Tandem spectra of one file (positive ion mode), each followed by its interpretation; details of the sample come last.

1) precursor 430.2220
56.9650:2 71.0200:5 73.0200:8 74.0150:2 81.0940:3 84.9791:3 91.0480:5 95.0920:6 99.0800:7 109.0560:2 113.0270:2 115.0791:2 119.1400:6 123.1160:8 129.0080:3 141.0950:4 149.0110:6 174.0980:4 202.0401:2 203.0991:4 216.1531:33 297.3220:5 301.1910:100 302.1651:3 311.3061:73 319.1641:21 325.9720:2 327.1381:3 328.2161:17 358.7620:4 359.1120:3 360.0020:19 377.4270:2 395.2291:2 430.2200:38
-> No confident formula. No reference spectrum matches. Retention time: 16.2 min.

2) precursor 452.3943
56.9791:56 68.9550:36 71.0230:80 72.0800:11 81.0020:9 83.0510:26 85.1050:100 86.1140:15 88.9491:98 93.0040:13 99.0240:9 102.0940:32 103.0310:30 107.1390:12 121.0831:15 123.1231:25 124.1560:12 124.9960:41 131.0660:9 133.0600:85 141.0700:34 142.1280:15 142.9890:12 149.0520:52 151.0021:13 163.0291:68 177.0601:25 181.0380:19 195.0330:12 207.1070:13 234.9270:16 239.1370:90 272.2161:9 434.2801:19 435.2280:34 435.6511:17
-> No confident formula. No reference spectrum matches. Retention time: 16.2 min.

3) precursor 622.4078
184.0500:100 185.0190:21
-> Tentative formulas, best first: C33H56N3O8+ 0.08. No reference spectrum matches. Retention time: 16.2 min.

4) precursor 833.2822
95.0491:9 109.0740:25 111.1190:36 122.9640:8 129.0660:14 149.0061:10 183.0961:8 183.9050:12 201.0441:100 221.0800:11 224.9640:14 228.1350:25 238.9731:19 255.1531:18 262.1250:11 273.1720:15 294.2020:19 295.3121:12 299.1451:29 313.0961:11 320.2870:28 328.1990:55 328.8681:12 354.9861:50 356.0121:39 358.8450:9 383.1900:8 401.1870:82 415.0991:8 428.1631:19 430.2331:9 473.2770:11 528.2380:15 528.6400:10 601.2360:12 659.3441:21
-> No confident formula. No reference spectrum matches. Retention time: 16.2 min.

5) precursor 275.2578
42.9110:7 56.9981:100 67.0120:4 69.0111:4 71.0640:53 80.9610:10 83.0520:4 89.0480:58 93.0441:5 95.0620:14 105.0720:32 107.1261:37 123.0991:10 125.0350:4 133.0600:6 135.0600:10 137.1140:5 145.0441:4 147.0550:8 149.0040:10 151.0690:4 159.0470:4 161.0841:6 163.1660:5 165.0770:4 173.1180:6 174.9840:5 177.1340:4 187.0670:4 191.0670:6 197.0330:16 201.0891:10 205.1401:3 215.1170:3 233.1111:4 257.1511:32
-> The ion is C16H35O3+. This scan alone may not settle the call. Some main peaks are unassigned, so the spectrum may be mixed. Retention time: 16.3 min.

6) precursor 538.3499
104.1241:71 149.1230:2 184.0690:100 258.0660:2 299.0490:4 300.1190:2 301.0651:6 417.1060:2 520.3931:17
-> Tentative composition C26H53NO8P+. Retention time: 16.4 min.

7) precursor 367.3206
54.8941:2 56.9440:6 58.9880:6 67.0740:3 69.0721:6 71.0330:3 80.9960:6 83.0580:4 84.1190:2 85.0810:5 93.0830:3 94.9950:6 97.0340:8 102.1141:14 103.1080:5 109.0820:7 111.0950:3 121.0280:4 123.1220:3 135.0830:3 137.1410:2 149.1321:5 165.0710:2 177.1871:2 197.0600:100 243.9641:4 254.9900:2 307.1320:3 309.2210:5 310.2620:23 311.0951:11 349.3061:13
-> Tentative composition C23H43O3+. Retention time: 16.4 min.

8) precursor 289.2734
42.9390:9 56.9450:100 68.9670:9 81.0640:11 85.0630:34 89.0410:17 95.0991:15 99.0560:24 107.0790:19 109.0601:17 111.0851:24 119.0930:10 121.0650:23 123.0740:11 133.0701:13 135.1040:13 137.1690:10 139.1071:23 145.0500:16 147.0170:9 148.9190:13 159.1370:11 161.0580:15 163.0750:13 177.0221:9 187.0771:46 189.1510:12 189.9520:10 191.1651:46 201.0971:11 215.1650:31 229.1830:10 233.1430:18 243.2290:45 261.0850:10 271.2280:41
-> No confident formula. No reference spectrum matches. Retention time: 16.4 min.

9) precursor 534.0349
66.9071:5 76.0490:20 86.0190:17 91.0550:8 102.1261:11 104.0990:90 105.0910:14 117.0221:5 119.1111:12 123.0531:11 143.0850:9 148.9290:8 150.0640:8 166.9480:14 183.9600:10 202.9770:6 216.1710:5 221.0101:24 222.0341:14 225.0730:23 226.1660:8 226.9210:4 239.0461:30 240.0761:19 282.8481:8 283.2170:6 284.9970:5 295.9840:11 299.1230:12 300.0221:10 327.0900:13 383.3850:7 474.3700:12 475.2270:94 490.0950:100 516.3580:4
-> No confident formula. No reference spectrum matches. Retention time: 16.4 min.

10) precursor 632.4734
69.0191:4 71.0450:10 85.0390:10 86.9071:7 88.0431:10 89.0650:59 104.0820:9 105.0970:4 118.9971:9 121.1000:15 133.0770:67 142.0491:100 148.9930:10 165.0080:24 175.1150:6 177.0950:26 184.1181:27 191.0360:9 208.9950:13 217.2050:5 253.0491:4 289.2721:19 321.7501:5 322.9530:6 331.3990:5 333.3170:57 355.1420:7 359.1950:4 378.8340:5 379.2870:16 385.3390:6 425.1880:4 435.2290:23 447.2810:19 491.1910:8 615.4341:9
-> No confident formula. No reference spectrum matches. Retention time: 16.4 min.

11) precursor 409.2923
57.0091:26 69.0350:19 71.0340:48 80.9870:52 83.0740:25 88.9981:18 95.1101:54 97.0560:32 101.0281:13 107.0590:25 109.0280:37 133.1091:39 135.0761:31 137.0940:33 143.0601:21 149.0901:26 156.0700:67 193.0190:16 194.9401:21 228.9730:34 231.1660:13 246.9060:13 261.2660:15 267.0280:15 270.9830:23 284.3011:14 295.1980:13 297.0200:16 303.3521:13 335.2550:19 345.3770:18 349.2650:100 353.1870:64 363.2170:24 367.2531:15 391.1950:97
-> No confident formula. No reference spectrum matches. Retention time: 16.4 min.

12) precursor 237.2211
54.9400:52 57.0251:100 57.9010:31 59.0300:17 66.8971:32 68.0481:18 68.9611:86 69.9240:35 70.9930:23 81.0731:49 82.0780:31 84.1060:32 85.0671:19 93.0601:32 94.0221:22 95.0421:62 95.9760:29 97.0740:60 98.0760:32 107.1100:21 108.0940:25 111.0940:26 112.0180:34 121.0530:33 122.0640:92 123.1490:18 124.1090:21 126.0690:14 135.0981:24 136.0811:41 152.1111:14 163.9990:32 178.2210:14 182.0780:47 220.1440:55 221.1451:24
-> No confident formula. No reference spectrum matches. Retention time: 16.4 min.

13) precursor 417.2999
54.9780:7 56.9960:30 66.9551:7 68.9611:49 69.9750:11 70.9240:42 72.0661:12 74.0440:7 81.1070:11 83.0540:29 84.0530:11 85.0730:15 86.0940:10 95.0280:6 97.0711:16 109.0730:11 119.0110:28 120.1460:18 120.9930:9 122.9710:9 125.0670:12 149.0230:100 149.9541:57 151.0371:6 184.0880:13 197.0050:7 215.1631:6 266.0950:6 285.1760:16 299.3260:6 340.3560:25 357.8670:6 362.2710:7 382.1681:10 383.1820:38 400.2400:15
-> Tentative composition C26H41O4+. Some main peaks are unassigned, so the spectrum may be mixed. Retention time: 16.4 min.

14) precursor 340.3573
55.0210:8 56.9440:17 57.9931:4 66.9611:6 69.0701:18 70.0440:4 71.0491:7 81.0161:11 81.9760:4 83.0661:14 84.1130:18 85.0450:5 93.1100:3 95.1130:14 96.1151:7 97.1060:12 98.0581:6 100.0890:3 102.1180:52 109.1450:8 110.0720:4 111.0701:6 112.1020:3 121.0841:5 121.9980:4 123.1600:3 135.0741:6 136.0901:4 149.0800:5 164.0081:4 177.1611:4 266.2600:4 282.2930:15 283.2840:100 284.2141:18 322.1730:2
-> No confident formula. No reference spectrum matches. Retention time: 16.4 min.

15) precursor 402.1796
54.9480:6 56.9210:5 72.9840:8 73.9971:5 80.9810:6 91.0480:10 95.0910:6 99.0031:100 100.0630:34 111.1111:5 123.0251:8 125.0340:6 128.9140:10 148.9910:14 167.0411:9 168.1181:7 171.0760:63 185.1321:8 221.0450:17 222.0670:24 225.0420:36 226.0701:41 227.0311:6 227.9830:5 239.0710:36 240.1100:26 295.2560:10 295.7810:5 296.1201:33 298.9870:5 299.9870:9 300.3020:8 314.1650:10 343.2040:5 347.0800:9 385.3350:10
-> No confident formula. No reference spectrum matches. Retention time: 16.5 min.

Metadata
Species: Homo sapiens
Acquired on: Orbitrap Eclipse
Method: MS/MS in quadrupole linear ion trap
Material: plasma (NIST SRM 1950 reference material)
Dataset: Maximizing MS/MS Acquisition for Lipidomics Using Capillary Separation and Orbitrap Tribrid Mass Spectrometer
Tags: lipidomics, nanoLC, tribrid instrument
Repository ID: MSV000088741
